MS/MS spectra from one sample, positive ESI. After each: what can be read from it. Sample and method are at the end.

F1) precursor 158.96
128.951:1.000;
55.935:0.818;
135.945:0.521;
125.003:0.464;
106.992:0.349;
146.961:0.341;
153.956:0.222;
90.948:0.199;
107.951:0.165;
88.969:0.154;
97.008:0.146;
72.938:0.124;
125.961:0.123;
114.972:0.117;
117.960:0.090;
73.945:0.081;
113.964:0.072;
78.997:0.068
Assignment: Reads as inorganic or metal-containing ion. Elutes at 117 s.

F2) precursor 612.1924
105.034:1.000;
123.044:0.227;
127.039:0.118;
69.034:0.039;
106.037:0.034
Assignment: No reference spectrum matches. Formula: undetermined. Small ions: 127.039 C6H7O3+, 123.044 C7H7O2+. Elutes at 116 s.

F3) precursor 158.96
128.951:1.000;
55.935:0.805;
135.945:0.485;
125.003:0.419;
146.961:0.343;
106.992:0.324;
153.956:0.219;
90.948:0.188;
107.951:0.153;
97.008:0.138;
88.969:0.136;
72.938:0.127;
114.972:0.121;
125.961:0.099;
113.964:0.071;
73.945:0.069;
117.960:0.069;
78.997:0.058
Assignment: Reads as inorganic or metal-containing ion. Elutes at 110 s.

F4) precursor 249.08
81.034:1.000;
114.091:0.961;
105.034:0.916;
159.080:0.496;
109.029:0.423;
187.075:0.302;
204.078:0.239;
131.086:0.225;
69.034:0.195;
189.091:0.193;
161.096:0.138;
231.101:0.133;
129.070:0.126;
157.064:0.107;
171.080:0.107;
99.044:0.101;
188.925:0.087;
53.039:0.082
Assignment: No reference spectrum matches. Formula: undetermined. Small ions: 131.086 C10H11+, 129.070 C10H9+, 99.044 C5H7O2+, 81.034 C5H5O+, 69.034 C4H5O+. Elutes at 108 s.

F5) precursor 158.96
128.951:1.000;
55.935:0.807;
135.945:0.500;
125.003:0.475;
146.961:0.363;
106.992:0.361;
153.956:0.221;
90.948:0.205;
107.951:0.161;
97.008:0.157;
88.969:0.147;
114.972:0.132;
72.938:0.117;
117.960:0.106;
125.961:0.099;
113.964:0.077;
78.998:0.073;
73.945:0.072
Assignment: Reads as inorganic or metal-containing ion. Elutes at 129 s.

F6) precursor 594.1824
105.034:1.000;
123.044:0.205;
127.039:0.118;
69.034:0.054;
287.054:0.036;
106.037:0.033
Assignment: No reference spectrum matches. Formula: undetermined. Small ions: 127.039 C6H7O3+, 123.044 C7H7O2+, 69.034 C4H5O+. Elutes at 124 s.

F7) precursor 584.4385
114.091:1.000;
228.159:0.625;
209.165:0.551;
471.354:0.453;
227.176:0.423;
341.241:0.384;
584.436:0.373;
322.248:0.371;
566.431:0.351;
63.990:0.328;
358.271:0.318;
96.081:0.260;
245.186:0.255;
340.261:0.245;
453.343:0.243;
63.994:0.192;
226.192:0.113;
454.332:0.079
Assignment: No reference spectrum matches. Formula: undetermined. Small ions: 114.091 C6H12NO+, 96.081 C6H10N+. Elutes at 115 s.

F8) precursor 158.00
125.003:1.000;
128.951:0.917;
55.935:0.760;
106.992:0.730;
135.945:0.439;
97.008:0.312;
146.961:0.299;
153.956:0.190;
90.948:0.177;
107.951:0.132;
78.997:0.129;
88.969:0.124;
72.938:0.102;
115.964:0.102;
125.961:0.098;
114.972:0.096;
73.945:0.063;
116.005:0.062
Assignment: Reads as inorganic or metal-containing ion. Elutes at 111 s.

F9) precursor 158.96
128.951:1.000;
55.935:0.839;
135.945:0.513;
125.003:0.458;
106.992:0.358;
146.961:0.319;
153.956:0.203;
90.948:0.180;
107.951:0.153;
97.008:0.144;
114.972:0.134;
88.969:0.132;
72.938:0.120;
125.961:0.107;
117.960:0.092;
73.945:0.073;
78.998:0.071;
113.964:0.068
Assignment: Reads as inorganic or metal-containing ion. Elutes at 126 s.

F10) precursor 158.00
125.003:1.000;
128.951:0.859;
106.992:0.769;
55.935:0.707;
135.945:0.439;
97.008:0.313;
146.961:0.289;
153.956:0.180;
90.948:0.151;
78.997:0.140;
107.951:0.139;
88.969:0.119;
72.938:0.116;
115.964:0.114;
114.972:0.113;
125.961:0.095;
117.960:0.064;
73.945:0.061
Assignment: Reads as inorganic or metal-containing ion. Elutes at 115 s.

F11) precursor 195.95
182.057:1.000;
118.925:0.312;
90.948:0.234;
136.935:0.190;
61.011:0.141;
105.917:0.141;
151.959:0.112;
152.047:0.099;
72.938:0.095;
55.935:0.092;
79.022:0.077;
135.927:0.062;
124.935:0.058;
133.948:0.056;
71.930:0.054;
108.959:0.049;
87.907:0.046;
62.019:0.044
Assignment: Reads as inorganic or metal-containing ion. Elutes at 110 s.

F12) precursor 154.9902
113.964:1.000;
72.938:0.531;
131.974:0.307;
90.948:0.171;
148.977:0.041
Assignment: Reads as inorganic or metal-containing ion. Elutes at 111 s.

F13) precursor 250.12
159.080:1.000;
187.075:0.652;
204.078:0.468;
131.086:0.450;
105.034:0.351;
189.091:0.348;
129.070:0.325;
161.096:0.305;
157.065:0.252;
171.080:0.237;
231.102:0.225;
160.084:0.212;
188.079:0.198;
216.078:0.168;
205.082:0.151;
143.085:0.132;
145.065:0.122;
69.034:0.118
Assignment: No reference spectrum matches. Formula: undetermined. Small ions: 143.085 C11H11+, 131.086 C10H11+, 129.070 C10H9+, 69.034 C4H5O+. Elutes at 124 s.

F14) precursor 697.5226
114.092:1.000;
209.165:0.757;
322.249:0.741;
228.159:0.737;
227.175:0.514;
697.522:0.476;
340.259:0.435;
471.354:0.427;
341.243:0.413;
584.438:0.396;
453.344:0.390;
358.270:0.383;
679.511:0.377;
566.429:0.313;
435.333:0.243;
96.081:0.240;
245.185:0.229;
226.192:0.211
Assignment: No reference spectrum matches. Formula: undetermined. Small ions: 114.092 C6H12NO+, 96.081 C6H10N+. Elutes at 124 s.

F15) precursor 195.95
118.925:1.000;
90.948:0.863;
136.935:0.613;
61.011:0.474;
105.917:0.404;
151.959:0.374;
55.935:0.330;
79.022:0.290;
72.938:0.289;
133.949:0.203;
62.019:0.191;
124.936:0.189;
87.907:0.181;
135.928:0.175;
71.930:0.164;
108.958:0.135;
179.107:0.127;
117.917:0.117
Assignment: Reads as inorganic or metal-containing ion. Elutes at 123 s.

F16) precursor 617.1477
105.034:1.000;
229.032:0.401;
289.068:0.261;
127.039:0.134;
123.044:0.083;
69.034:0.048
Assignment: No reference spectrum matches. Formula: undetermined. Small ions: 127.039 C6H7O3+, 123.044 C7H7O2+. Elutes at 116 s.

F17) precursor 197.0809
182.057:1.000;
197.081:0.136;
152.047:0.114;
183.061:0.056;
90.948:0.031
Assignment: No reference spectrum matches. Formula: undetermined. Elutes at 109 s.

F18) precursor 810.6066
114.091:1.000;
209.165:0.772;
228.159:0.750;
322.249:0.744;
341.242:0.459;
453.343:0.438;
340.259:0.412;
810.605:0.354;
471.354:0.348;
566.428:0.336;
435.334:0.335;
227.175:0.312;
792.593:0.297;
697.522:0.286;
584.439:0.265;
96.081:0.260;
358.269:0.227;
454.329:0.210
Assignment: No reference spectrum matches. Formula: undetermined. Small ions: 114.091 C6H12NO+, 96.081 C6H10N+. Elutes at 132 s.

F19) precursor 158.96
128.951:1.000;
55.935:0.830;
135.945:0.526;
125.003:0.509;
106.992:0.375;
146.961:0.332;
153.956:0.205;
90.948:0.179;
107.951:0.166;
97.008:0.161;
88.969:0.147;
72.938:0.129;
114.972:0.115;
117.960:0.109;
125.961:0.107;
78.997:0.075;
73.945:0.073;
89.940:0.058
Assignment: Reads as inorganic or metal-containing ion. Elutes at 133 s.

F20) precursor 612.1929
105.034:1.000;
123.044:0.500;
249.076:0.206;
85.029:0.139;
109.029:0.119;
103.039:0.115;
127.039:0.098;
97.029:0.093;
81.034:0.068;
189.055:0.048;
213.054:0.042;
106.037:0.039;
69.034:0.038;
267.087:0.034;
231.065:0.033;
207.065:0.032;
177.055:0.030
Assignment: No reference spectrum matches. Formula: undetermined. Small ions: 127.039 C6H7O3+, 123.044 C7H7O2+, 109.029 C6H5O2+, 103.039 C4H7O3+, 97.029 C5H5O2+, 85.029 C4H5O2+, 81.034 C5H5O+. Elutes at 133 s.

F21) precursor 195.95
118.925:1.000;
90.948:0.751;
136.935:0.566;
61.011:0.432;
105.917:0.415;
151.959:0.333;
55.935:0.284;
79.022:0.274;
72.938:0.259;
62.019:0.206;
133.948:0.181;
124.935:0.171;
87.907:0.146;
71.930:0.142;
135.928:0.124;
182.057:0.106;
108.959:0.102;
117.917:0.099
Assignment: Reads as inorganic or metal-containing ion. Elutes at 114 s.

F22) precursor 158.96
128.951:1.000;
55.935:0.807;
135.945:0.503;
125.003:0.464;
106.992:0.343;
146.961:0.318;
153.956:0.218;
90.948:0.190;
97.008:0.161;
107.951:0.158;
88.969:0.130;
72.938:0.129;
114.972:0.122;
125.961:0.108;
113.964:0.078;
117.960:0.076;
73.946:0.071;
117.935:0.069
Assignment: Reads as inorganic or metal-containing ion. Elutes at 122 s.

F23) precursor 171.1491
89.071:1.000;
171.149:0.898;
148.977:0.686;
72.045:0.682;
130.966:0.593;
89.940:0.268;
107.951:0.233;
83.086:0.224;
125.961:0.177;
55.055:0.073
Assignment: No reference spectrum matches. Formula: undetermined. Small ions: 89.071 C3H9N2O+, 83.086 C6H11+, 72.045 C3H6NO+, 55.055 C4H7+. Elutes at 107 s.

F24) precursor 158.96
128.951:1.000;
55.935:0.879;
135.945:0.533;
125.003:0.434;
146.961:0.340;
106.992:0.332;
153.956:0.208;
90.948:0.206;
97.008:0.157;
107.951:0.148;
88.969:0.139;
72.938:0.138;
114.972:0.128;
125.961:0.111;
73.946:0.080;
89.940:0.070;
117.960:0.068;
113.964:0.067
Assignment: Reads as inorganic or metal-containing ion. Elutes at 113 s.

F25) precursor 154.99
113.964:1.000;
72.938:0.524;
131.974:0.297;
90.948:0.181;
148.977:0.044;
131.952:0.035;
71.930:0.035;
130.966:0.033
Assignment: Reads as inorganic or metal-containing ion. Elutes at 115 s.

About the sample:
Source: Euphorbiaceae
MS platform: Q-Exactive Plus
Preparation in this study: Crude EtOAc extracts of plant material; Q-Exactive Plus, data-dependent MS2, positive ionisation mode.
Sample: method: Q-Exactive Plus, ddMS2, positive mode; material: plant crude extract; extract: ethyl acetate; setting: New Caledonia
Project: New Caledonian Euphorbiaceae part1
